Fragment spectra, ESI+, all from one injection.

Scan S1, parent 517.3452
77.0407 : 9; 111.1171 : 7 <C8H15+>; 125.0636 : 9; 135.1171 : 7 <C10H15+>; 153.0551 : 25; 161.1311 : 7 <C12H17+>; 175.0161 : 7 <C6H8O4P+>; 191.1100 : 12; 205.1543 : 8; 229.2729 : 9;
235.1751 : 7; 237.1165 : 13; 250.1443 : 18; 251.0475 : 61; 252.0491 : 10; 253.0549 : 12; 268.1833 : 8; 271.1833 : 8; 278.1390 : 9; 295.1100 : 10 <C15H20O4P+>;
296.1519 : 10; 307.1091 : 99 <C16H20O4P+>; 308.1152 : 11; 329.1679 : 8; 346.3367 : 7; 363.1732 : 100 <C20H28O4P+>; 364.1757 : 17; 365.1813 : 12; 407.2466 : 10; 410.2992 : 8;
419.2394 : 36; 420.2372 : 10; 512.9631 : 9; 515.3546 : 29; 515.4601 : 12; 515.5272 : 7
-> C31H50O4P+; most likely C31H49O4P as [M+H]+. No structure assigned. Likely class: Organic phosphoric acids and derivatives. A better scan would help confirm this. Retention 10.4 min.
Possible structures for C31H49O4P [M+H]+ (probability): CC(C)OP(=O)(Oc1ccc(C(C)(C)C)cc1C(C)(C)C)Oc1ccc(C(C)(C)C)cc1C(C)(C)C (in silico) 0.13 | CCCOP(=O)(Oc1ccc(C(C)(C)C)cc1C(C)(C)C)Oc1ccc(C(C)(C)C)cc1C(C)(C)C (in silico) 0.06 | not listed 0.81

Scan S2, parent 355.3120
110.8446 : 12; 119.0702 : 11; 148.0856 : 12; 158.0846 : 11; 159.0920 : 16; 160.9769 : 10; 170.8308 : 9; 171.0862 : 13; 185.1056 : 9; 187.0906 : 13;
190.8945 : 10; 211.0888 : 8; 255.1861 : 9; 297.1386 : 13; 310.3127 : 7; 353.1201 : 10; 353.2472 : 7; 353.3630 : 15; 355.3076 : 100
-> Tentative composition C24H39N2+. A better scan would help confirm this. Retention 10.7 min.

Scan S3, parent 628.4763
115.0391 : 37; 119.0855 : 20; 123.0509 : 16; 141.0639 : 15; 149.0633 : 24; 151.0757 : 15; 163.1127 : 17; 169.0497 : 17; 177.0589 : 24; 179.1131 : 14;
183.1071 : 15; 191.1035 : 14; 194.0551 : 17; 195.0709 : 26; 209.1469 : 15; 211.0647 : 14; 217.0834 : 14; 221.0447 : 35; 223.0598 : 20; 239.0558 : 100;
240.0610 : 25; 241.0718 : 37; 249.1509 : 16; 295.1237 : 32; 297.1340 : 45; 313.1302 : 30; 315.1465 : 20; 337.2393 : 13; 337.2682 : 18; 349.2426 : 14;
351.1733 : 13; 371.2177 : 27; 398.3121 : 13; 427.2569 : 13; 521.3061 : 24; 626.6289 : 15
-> Low-mass fragments fit 163.1127 C11H15O+, 119.0855 C9H11+, 115.0391 C5H7O3+. Retention 10.8 min.

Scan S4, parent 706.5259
81.0703 : 2 <C6H9+>; 120.0857 : 2; 157.1417 : 2; 209.0841 : 2; 223.1086 : 2; 306.1366 : 4; 310.1245 : 2; 316.1215 : 3; 324.1450 : 4 <C16H22NO6+>; 334.1326 : 8;
337.1393 : 2; 348.3561 : 3; 352.1418 : 3 <C17H22NO7+>; 362.1848 : 2; 374.2667 : 4; 418.2569 : 3 <C24H36NO5+>; 436.2767 : 4; 438.2882 : 7 <C24H40NO6+>; 464.2635 : 9 <C25H38NO7+>; 465.2727 : 3;
482.2782 : 17 <C25H40NO8+>; 482.3293 : 2; 483.2758 : 7; 484.2787 : 4; 530.3821 : 3 <C32H52NO5+>; 550.4091 : 3 <C32H56NO6+>; 563.4986 : 3; 594.4002 : 37 <C33H56NO8+>; 594.4830 : 3; 595.4042 : 12;
605.5484 : 4; 662.5458 : 3; 702.5081 : 8; 703.5138 : 8; 704.5358 : 4; 706.5261 : 100 <C41H72NO8+ (precursor)>
-> Tentative composition C41H72NO8+. Retention 10.8 min.

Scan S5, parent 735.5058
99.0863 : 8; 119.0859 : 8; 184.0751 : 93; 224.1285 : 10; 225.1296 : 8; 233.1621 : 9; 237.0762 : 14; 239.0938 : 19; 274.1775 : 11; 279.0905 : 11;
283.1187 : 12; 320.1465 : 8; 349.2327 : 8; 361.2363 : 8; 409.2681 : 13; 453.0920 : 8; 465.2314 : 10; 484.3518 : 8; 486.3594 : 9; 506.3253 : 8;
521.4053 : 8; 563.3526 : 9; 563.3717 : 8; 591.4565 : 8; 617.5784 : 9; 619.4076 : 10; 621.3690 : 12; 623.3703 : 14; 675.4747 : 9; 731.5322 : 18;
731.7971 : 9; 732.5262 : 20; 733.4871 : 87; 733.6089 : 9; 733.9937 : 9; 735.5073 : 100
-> Low-mass fragments fit 119.0859 C9H11+. Retention 10.9 min.

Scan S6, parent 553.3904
87.0453 : 6 <C4H7O2+>; 109.1021 : 6 <C8H13+>; 138.0932 : 5; 145.0607 : 5; 151.1543 : 5; 189.1685 : 7; 225.0992 : 6; 233.1539 : 5 <C15H21O2+>; 242.2867 : 6; 248.1481 : 5;
255.0182 : 4; 257.2324 : 5; 262.2493 : 4; 263.2035 : 11; 264.2005 : 6; 264.2748 : 5; 292.2186 : 6; 296.3112 : 6; 312.3475 : 5; 313.1814 : 100 <C20H25O3+>;
314.1488 : 6; 314.1836 : 23; 315.1779 : 6; 321.3062 : 5; 434.2833 : 5; 464.2403 : 5; 497.4194 : 5; 534.4974 : 5; 541.8573 : 5; 545.6026 : 6;
550.5168 : 5; 550.5634 : 5; 550.6273 : 17; 551.5294 : 5; 551.6292 : 18; 553.3930 : 38 <C33H54NaO5+ (precursor)>
-> Tentatively vitamin e succinate, Cc1c(C)c2c(c(C)c1OC(=O)CCC(=O)O)CCC(C)(CCCC(C)CCCC(C)CCCC(C)C)O2 or a related isomer (C33H54O5, [M+Na]+). A better scan would help confirm this. Retention 10.9 min.
Possible structures for C33H54O5 [M+Na]+ (probability): vitamin e succinate, Cc1c(C)c2c(c(C)c1OC(=O)CCC(=O)O)CCC(C)(CCCC(C)CCCC(C)CCCC(C)C)O2 0.57 | not listed 0.43

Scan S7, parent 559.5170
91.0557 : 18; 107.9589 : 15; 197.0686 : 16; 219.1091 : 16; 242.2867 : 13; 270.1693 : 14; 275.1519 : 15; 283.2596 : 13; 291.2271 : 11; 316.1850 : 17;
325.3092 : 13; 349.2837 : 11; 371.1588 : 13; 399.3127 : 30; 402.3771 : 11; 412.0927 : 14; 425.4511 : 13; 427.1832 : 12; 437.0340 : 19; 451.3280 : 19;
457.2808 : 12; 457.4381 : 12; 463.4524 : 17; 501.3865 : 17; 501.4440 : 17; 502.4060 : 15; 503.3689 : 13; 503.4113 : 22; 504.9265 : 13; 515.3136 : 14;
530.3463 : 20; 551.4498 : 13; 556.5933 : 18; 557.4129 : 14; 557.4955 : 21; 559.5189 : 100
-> Composition C34H68N2NaO2+; not identified further. This ion alone may not settle the call. Some main peaks are unassigned, so the spectrum may be mixed. Retention 11.0 min.

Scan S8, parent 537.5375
79.0675 : 6; 89.9571 : 8; 97.0997 : 8; 134.9810 : 6; 179.1109 : 6; 182.1539 : 7 <C11H20NO+>; 211.1993 : 7; 228.2359 : 7; 239.0922 : 7; 239.2367 : 8 <C16H31O+>;
256.2684 : 5; 260.0493 : 7; 264.2704 : 31 <C18H34N+>; 265.2744 : 10; 280.2637 : 6 <C18H34NO+>; 281.2961 : 9 <C18H37N2+>; 282.2811 : 100 <C18H36NO+>; 282.8253 : 11; 283.2870 : 30; 292.1137 : 8;
296.8005 : 5; 297.2973 : 5; 299.3069 : 18 <C18H39N2O+>; 300.3062 : 13; 308.8098 : 5; 311.3160 : 7; 318.7856 : 7; 326.3289 : 5; 327.3495 : 6; 336.8074 : 7;
340.3444 : 6; 405.2580 : 5; 417.1977 : 8; 480.0057 : 7; 533.8368 : 6; 534.5489 : 7
-> Tentative composition C34H69N2O2+. Retention 11.0 min.
Possible structures for C34H68N2O2 [M+H]+ (probability): N-[2-(hexadecanoylamino)ethyl]hexadecanamide, CCCCCCCCCCCCCCCC(=O)NCCNC(=O)CCCCCCCCCCCCCCC 0.21 | 2-hexyl-N-[2-(2-hexyldecanoylamino)ethyl]decanamide, CCCCCCCCC(CCCCCC)C(=O)NCCNC(=O)C(CCCCCC)CCCCCCCC 0.03 | not listed 0.76

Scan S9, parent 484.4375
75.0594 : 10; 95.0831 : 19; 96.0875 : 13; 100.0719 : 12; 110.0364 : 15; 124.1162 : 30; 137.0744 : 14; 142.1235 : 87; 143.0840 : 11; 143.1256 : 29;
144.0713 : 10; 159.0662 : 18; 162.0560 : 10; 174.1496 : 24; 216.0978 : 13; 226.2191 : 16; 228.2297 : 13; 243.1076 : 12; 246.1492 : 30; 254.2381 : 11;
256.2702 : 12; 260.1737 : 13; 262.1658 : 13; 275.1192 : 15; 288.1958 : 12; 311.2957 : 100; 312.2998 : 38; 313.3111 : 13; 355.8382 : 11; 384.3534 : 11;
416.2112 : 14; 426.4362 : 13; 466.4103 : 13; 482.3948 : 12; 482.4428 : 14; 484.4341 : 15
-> Tentative composition C29H58NO4+. Retention 11.1 min.

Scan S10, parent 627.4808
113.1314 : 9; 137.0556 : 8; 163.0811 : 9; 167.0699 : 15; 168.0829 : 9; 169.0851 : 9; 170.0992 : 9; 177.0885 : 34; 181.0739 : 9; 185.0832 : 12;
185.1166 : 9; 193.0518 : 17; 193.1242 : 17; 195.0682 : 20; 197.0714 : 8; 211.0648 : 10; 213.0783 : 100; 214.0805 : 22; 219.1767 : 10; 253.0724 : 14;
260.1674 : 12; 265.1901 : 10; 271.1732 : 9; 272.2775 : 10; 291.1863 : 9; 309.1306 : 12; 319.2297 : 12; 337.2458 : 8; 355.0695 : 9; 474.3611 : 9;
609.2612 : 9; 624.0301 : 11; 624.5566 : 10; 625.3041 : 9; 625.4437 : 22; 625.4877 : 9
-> Tentative composition C36H67O8+. This ion alone may not settle the call. Some main peaks are unassigned, so the spectrum may be mixed. Retention 11.1 min.

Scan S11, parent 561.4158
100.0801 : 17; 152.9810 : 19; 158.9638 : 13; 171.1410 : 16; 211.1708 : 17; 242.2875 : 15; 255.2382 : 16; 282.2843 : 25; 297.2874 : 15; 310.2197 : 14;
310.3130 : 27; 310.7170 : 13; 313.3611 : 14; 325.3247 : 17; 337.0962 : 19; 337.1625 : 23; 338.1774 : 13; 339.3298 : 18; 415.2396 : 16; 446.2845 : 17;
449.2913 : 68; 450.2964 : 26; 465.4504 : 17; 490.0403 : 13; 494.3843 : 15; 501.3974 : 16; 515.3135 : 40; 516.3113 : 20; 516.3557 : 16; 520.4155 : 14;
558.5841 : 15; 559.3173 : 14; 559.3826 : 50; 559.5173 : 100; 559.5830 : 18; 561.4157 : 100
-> Mass differences fit C2H7N to 516.3557, C2H4O2 to 501.3974. Retention 11.3 min.

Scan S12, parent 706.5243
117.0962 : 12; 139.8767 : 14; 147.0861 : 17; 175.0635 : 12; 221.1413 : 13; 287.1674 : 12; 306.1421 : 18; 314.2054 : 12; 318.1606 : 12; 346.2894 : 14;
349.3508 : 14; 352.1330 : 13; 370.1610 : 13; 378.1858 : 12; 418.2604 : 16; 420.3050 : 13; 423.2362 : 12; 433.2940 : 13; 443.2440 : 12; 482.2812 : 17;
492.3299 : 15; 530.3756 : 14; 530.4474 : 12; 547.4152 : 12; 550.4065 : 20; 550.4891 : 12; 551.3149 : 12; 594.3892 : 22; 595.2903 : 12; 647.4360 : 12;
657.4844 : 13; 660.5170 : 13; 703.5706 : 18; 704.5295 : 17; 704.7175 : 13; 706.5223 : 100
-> Tentative composition C41H72NO8+. A better scan would help confirm this. Retention 11.4 min.

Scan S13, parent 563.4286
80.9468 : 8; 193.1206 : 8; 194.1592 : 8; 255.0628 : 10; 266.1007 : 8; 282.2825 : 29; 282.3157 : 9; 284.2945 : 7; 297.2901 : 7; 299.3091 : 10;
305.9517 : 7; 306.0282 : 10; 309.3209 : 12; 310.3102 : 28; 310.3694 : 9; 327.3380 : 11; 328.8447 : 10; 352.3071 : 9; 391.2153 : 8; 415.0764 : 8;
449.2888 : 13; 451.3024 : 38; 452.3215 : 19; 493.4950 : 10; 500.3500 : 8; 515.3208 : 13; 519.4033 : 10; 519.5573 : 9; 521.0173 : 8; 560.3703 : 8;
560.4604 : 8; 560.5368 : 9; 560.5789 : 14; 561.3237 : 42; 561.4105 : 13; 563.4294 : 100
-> Tentative composition C29H59N2O8+. A better scan would help confirm this. Retention 11.4 min.

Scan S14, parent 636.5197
107.0521 : 10; 107.0665 : 9; 148.1100 : 9; 161.0655 : 10; 163.1129 : 9 <C11H15O+>; 165.1273 : 13 <C11H17O+>; 167.1077 : 9 <C10H15O2+>; 179.0733 : 8; 190.1254 : 17; 192.1388 : 12 <C12H18NO+>;
207.0653 : 17 <C11H11O4+>; 216.1065 : 14; 225.0794 : 12; 237.1318 : 18 <C10H21O6+>; 243.2935 : 9; 252.2735 : 10; 262.1128 : 13; 264.1244 : 100 <C14H18NO4+>; 264.2713 : 14; 265.1259 : 26;
265.2696 : 9; 277.2142 : 10 <C18H29O2+>; 282.1376 : 9; 283.1328 : 9 <C18H19O3+>; 301.1515 : 9; 342.1947 : 8; 343.2472 : 10 <C19H35O5+>; 351.2593 : 21; 352.2360 : 9; 445.1794 : 8;
593.3807 : 11; 633.4109 : 10; 633.4689 : 9; 633.5260 : 9; 633.5802 : 9; 634.5905 : 9
-> Tentative composition C38H70NO6+. Retention 11.4 min.

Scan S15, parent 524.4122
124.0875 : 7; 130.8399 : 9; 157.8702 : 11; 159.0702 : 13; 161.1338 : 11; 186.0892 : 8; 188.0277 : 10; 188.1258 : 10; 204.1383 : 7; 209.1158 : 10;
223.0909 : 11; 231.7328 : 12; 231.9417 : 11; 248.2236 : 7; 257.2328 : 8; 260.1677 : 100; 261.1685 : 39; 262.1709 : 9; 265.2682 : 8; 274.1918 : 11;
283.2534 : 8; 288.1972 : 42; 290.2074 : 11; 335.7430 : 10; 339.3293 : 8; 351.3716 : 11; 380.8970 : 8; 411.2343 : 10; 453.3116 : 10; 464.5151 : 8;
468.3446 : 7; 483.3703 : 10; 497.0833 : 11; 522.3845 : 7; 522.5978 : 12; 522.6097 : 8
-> Tentative composition C34H54NO3+. A better scan would help confirm this. Some main peaks are unassigned, so the spectrum may be mixed. Retention 11.5 min.

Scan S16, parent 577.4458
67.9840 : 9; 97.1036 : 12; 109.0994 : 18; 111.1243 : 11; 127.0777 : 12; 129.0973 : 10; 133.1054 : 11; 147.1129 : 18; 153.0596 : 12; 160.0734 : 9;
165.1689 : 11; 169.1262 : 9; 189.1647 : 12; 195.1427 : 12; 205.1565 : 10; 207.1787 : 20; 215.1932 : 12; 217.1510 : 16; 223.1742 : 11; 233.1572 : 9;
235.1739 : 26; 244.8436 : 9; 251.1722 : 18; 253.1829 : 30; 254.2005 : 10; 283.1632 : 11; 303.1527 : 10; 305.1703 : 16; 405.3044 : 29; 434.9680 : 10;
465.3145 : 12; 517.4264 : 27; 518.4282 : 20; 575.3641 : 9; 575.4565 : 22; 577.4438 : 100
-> Tentative composition C35H61O6+. A better scan would help confirm this. Some main peaks are unassigned, so the spectrum may be mixed. Retention 11.6 min.

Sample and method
Species named by the depositors: Homo sapiens
Instrument: maXis
Preparation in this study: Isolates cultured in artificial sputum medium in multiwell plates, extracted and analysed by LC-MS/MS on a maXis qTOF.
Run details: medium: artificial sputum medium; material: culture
Project: CF Strains ASM Media
